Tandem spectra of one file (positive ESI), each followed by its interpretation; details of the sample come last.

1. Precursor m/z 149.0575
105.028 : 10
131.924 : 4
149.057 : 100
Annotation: The ion is C7H10NaO2+. This scan alone may not settle the call. Observed at 5 s.

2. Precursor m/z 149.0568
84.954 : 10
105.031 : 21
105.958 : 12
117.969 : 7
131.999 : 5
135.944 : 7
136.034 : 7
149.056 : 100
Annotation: Best ion formula, uncertain: C7H10NaO2+. This scan alone may not settle the call. Observed at 8 s.

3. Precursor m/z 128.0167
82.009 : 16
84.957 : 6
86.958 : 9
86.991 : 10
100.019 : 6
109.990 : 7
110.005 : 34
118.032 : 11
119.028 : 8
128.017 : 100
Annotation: Neutral losses: H2O to 110.005. The ion is C5H6NOS+. This scan alone may not settle the call. Observed at 11 s.

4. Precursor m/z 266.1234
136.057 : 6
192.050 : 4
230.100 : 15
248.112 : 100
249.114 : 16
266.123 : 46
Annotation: Neutral losses: H2O to 248.112, 2 H2O to 230.100. Ion C10H20NO7+, likely [M+H]+ of C10H19NO7; structure open. Likely class: Carboxylic acids and derivatives. This scan alone may not settle the call. Observed at 15 s.
Structure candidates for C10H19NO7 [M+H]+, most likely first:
1-[(3-carboxypropyl)amino]-1-deoxy-fructofuranose, O=C(O)CCCNCC1(O)OC(CO)C(O)C1O: 27%
O=C(O)CCCNCC1(O)OCC(O)C(O)C1O: 8%
O=C(O)CCCNC1C(O)OC(CO)C(O)C1O: 5%
O=C(O)CCCNCC(=O)C(O)C(O)C(O)CO: 3%
O=C(O)CCCNCC1OC(O)(CO)C(O)C1O: 3%
not listed: 54%

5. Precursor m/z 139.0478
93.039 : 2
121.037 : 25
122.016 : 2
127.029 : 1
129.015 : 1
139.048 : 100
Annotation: Neutral losses: H2O to 121.037. The ion is C4H8N2NaO2+. This scan alone may not settle the call. Observed at 15 s.

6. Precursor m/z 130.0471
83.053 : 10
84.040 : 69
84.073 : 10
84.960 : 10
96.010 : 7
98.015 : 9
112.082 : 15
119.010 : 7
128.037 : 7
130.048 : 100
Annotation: Best ion formula, uncertain: C3H9NNaO3+. This scan alone may not settle the call. Observed at 16 s.

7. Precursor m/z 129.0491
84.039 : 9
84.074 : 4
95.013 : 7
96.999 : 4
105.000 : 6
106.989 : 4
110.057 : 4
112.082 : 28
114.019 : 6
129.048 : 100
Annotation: Formula: undetermined. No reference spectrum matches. Observed at 16 s.

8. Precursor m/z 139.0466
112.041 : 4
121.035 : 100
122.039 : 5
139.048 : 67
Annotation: Neutral losses: H2O to 121.035. Best ion formula, uncertain: C4H8N2NaO2+. Observed at 20 s.

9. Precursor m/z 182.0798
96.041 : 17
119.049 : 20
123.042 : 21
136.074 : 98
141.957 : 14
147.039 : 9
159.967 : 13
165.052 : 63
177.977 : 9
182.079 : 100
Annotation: Neutral losses: NH3 to 165.052, CH2O2 to 136.074. [M+H]+ of C9H11NO3: Tyrosine, NC(Cc1ccc(O)cc1)C(=O)O. Likely class: Carboxylic acids and derivatives. This scan alone may not settle the call. Observed at 20 s.
Structure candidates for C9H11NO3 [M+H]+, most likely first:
Tyrosine, NC(Cc1ccc(O)cc1)C(=O)O: 91%
not listed: 9%

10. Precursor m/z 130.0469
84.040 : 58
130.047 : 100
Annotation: The ion is C3H9NNaO3+. This scan alone may not settle the call. Observed at 21 s.

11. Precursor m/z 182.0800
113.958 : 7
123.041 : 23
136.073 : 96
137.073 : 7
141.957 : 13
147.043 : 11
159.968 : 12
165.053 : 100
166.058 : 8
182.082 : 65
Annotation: Neutral losses: NH3 to 165.053, H2O + NH3 to 147.043, CH2O2 to 136.073. The ion is C9H12NO3+. This scan alone may not settle the call. Observed at 21 s.

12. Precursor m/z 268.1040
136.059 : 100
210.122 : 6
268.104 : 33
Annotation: Tentatively Adenosine, Nc1ncnc2c1ncn2C1OC(CO)C(O)C1O or a related isomer (C10H13N5O4, [M+H]+). This scan alone may not settle the call. Observed at 22 s.
Structure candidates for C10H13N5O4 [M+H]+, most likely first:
Adenosine, Nc1ncnc2c1ncn2C1OC(CO)C(O)C1O: 47%
5-[(6-aminopurin-9-yl)methyl]oxolane-2,3,4-triol, Nc1ncnc2c1ncn2CC1OC(O)C(O)C1O: 3%
not listed: 50%

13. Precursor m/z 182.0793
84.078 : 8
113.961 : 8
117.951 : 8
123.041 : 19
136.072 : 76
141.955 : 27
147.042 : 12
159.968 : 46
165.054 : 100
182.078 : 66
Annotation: Neutral losses: NH3 to 165.054, H2O + NH3 to 147.042, CH2O2 to 136.072. Best ion formula, uncertain: C9H12NO3+. This scan alone may not settle the call. Observed at 23 s.

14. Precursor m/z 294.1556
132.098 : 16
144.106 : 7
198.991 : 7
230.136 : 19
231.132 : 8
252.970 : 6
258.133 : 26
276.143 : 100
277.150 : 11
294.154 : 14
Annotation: Neutral losses: H2O to 276.143, 2 H2O to 258.133. Ion C12H24NO7+, likely [M+H]+ of C12H23NO7; structure open. Observed at 23 s.

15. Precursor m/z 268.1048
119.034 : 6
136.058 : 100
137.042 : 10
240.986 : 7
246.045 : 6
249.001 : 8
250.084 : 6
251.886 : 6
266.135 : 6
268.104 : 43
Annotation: Tentatively Adenosine, Nc1ncnc2c1ncn2C1OC(CO)C(O)C1O or a related isomer (C10H13N5O4, [M+H]+). Likely class: Purine nucleosides. Observed at 24 s.
Structure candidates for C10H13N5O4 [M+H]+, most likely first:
Adenosine, Nc1ncnc2c1ncn2C1OC(CO)C(O)C1O: 26%
2-(6-aminopurin-9-yl)-5-methoxyoxolane-3,4-diol, COC1OC(n2cnc3c(N)ncnc32)C(O)C1O: 6%
not listed: 68%

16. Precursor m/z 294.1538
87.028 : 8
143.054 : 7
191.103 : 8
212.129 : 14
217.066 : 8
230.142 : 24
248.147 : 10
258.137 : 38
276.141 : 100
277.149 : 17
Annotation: Neutral losses: H2O to 276.141. Ion C12H24NO7+, likely [M+H]+ of C12H23NO7; structure open. Observed at 25 s.

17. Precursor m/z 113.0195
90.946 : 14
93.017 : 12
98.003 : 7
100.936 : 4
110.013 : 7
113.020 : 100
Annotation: Likely inorganic or metal-containing ion. This scan alone may not settle the call. Observed at 27 s.

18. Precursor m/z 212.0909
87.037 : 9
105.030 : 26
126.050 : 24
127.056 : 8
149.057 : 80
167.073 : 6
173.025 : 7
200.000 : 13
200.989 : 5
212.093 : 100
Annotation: Ion C10H14NO4+, likely [M+NH4]+ of C10H10O4; structure open. Observed at 31 s.

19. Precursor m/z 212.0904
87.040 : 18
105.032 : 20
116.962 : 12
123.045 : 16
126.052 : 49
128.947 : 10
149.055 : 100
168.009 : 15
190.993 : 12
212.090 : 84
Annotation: Best ion formula, uncertain: C10H14NO4+. This scan alone may not settle the call. Some main peaks are unassigned, so the spectrum may be mixed. Observed at 32 s.

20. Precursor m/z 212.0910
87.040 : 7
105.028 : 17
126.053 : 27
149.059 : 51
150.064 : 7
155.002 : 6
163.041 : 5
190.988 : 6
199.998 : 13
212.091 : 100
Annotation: Best ion formula, uncertain: C10H14NO4+. Observed at 33 s.

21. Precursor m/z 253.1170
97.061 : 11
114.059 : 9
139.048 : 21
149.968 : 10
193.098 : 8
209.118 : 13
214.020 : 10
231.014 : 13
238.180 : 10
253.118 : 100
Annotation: Best ion formula, uncertain: C12H17N2O4+. This scan alone may not settle the call. Observed at 49 s.

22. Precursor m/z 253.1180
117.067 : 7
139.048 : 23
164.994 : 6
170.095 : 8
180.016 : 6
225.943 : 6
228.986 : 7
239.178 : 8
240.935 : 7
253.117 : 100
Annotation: Best ion formula, uncertain: C12H17N2O4+. This scan alone may not settle the call. Observed at 50 s.

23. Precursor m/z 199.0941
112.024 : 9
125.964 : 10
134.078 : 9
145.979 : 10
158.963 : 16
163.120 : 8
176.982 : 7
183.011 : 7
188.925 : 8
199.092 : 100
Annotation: Best ion formula, uncertain: C8H16NaO4+. Another ion of the same compound would help confirm this. Observed at 65 s.

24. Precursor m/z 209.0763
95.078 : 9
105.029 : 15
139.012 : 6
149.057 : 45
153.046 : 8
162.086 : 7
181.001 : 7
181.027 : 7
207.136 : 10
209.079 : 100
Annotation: Best ion formula, uncertain: C9H14NaO4+. This scan alone may not settle the call. Observed at 70 s.

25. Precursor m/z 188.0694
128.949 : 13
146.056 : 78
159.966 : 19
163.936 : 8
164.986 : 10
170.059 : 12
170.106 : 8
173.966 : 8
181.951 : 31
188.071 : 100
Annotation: Neutral losses: H2O to 170.059. Best ion formula, uncertain: C11H10NO2+. Some main peaks are unassigned, so the spectrum may be mixed. Observed at 82 s.

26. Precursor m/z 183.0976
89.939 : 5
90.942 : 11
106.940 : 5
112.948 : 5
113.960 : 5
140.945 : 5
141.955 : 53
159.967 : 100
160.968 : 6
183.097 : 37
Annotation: Likely inorganic or metal-containing ion. Observed at 85 s.

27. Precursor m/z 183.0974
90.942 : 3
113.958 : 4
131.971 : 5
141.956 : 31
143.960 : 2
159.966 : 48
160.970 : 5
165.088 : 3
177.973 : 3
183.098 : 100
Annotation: Likely inorganic or metal-containing ion. This scan alone may not settle the call. Observed at 86 s.

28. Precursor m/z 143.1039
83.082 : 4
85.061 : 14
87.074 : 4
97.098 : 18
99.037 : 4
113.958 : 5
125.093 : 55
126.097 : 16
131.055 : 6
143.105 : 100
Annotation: Neutral losses: H2O to 125.093, CH2O2 to 97.098. Best ion formula, uncertain: C6H16NaO2+. Another ion of the same compound would help confirm this. Observed at 87 s.

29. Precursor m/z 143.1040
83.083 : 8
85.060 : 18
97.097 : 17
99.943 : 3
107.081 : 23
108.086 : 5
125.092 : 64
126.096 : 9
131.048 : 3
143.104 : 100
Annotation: Neutral losses: H2O to 125.092, C2H4O2 to 83.083. Best ion formula, uncertain: C6H16NaO2+. Another ion of the same compound would help confirm this. Observed at 88 s.

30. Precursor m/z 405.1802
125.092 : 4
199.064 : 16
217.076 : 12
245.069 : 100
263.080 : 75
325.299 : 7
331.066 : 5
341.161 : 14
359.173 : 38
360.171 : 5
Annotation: Neutral losses: CH2O2 to 359.173, CH2O2 + H2O to 341.161. Best ion formula, uncertain: C24H25N2O4+. This scan alone may not settle the call. Observed at 89 s.

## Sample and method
Organism or sample type: Homo sapiens
MS platform: maXis
Clinical group: healthy
Material: skin
Title: DrugMetabolism
Tags: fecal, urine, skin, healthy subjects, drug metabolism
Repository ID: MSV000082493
